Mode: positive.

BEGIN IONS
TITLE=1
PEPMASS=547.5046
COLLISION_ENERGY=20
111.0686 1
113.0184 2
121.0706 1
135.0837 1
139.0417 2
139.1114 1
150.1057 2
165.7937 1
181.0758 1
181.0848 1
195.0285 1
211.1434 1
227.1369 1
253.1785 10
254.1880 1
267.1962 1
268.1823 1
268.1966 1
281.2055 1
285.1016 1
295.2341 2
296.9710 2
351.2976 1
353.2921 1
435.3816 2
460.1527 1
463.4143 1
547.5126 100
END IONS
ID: Formula candidates: C31H67N2O5+ (score 0.08, explains 66%). Elutes at 6.6 min.

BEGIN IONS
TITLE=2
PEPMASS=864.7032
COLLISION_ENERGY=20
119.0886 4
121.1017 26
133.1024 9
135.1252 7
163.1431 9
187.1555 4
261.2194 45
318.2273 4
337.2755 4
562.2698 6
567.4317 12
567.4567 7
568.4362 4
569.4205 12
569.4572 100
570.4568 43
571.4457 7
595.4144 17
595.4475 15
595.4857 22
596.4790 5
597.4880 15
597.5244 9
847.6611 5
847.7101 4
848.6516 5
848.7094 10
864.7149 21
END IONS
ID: Ion formula probably C55H94NO6+. Class: Glycerolipids. Confidence 0.82. Elutes at 7.1 min.

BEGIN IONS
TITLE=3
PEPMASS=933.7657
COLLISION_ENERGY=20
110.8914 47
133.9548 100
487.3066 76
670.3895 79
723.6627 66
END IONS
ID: Ion formula C59H101N2O6+; adduct and structure open. This ion alone may not settle the call. Some main peaks are unassigned, so the spectrum may be mixed. Elutes at 7.5 min.

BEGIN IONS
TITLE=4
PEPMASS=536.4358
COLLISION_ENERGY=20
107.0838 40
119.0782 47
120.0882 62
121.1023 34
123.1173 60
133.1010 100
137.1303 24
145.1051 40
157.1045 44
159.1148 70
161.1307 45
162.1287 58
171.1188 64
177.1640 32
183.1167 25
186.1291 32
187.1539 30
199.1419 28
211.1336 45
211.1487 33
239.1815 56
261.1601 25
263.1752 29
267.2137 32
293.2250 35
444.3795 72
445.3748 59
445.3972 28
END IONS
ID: Precursor loses C3H9NO2 to 445.3748. Fragments with one fitting formula: 123.1173 C9H15+. Elutes at 7.4 min.

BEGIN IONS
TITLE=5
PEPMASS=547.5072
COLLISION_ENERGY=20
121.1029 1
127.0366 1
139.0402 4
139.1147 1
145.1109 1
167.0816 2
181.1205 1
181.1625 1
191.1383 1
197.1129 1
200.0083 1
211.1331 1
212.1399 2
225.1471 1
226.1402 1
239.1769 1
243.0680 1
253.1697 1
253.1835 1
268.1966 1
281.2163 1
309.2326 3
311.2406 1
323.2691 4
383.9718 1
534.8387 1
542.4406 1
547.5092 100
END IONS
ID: Not annotated. Elutes at 6.5 min.

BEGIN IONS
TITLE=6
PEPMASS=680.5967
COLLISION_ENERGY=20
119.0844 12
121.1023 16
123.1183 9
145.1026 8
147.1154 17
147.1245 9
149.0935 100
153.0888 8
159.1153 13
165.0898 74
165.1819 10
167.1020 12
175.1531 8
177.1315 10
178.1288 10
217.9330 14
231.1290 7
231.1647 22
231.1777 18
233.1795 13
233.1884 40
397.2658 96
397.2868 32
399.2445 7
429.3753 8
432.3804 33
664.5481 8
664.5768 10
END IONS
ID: Ion formula probably C45H78NO3+. This ion alone may not settle the call. Some main peaks are unassigned, so the spectrum may be mixed. Elutes at 7.5 min.

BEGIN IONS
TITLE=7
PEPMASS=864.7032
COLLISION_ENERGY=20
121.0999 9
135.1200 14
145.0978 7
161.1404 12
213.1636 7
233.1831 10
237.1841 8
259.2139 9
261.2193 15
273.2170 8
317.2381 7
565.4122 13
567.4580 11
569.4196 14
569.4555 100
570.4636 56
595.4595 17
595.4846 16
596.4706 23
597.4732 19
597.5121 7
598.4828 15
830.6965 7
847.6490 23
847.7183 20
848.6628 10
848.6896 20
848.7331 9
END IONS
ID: Ion formula probably C55H94NO6+. Class: Glycerolipids. Confidence 0.82. Elutes at 7.1 min.

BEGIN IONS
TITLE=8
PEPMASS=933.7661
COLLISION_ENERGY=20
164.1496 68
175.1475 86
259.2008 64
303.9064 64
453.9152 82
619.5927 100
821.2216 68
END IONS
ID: Ion formula probably C59H101N2O6+. This ion alone may not settle the call. Some main peaks are unassigned, so the spectrum may be mixed. Elutes at 7.4 min.

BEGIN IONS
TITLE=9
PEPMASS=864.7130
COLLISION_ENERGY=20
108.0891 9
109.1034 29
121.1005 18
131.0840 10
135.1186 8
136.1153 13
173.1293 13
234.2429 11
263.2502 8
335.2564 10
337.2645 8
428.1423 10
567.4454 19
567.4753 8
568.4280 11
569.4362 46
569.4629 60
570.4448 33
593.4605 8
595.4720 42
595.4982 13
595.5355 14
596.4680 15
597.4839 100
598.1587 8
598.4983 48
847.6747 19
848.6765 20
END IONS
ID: Ion formula probably C55H94NO6+. Class: Glycerolipids. Confidence 0.83. Elutes at 7.1 min.

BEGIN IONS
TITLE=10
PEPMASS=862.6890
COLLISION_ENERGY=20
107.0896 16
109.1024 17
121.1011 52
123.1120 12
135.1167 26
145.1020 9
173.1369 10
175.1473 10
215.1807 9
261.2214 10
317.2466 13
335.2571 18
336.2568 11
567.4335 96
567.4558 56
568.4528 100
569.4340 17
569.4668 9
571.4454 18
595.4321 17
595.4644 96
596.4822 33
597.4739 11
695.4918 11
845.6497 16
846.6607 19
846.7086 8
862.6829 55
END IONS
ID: Ion formula probably C55H92NO6+. Class: Glycerolipids. Confidence 0.88. Elutes at 6.8 min.

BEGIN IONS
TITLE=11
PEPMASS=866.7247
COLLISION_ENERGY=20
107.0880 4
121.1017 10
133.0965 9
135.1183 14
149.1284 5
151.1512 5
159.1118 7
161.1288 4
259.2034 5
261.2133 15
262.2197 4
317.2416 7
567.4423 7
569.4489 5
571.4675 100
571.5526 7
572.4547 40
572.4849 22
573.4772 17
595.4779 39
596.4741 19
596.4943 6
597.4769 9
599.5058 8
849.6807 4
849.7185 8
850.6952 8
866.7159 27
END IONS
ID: Ion formula C55H96NO6+; adduct and structure open. Class: Glycerolipids. This scan alone may not settle the call. Confidence 0.96. Elutes at 7.3 min.

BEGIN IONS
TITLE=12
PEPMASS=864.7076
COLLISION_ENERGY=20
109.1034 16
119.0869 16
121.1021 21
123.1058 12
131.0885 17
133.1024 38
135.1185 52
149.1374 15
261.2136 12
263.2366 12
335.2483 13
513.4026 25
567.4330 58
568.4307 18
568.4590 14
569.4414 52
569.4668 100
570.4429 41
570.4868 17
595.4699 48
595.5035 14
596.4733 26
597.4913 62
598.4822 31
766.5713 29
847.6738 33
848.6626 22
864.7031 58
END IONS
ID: Ion formula probably C55H94NO6+. Confidence 0.83. Elutes at 7.1 min.

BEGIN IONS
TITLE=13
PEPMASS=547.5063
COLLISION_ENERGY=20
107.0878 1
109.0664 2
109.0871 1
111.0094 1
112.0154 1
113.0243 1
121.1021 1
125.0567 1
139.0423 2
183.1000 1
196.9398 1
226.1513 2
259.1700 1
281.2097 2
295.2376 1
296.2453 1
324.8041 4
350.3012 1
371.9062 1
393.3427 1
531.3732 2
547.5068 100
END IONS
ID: Fragments with one fitting formula: 113.0243 C5H5O3+, 109.0664 C7H9O+. Elutes at 6.6 min.

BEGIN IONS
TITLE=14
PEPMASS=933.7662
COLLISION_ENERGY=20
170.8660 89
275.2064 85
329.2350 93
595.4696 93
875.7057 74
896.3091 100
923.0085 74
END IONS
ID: Ion formula C59H101N2O6+; adduct and structure open. This ion alone may not settle the call. Confidence 0.92. Elutes at 7.5 min.

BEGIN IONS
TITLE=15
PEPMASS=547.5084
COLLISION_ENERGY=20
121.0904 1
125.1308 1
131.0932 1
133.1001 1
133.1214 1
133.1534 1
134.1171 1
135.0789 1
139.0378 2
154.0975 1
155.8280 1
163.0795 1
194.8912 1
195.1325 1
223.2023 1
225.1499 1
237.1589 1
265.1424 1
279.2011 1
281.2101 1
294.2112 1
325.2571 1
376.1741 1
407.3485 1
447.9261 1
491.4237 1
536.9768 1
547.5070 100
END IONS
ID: Fragments with one fitting formula: 134.1171 C6H16NO2+, 133.1214 C7H17O2+, 125.1308 C9H17+. Elutes at 6.6 min.

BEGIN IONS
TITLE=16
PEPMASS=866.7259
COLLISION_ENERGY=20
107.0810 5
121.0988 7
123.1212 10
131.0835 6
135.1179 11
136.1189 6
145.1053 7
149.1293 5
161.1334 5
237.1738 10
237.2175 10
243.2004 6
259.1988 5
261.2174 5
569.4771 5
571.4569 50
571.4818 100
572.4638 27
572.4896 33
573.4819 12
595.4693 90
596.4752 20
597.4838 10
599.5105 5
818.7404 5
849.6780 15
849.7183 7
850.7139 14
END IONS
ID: Ion formula probably C55H96NO6+. Class: Glycerolipids. Confidence 0.82. Elutes at 7.3 min.

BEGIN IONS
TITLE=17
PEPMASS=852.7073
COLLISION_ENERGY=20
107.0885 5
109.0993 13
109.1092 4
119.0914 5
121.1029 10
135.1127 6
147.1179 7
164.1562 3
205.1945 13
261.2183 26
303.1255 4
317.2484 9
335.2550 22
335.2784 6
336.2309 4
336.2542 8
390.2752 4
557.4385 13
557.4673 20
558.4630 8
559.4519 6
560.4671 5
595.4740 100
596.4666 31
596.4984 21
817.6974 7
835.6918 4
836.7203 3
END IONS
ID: Ion formula probably C54H94NO6+. Class: Glycerolipids. Confidence 0.87. Elutes at 7.3 min.

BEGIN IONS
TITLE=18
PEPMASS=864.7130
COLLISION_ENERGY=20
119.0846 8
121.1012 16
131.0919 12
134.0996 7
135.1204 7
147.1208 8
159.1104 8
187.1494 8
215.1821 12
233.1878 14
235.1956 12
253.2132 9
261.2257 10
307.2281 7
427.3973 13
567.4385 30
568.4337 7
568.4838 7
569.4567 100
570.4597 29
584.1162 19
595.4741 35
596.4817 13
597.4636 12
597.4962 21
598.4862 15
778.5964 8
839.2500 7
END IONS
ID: Ion formula probably C55H94NO6+. Confidence 0.82. Elutes at 7.1 min.

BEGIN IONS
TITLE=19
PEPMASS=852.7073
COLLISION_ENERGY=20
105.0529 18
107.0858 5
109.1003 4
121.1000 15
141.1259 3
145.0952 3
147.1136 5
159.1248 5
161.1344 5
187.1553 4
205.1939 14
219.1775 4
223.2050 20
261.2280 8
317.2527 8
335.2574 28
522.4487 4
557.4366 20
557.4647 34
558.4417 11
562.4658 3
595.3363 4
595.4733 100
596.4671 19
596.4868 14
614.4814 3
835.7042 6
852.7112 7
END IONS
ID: Ion formula probably C54H94NO6+. Class: Glycerolipids. Confidence 0.87. Elutes at 7.3 min.

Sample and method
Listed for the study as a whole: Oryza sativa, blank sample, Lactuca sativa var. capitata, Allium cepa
MS platform: Waters Xevo G2 Q-Tof
Sample: organism: Eutrema japonicum; tissue: leaf, stem
Title: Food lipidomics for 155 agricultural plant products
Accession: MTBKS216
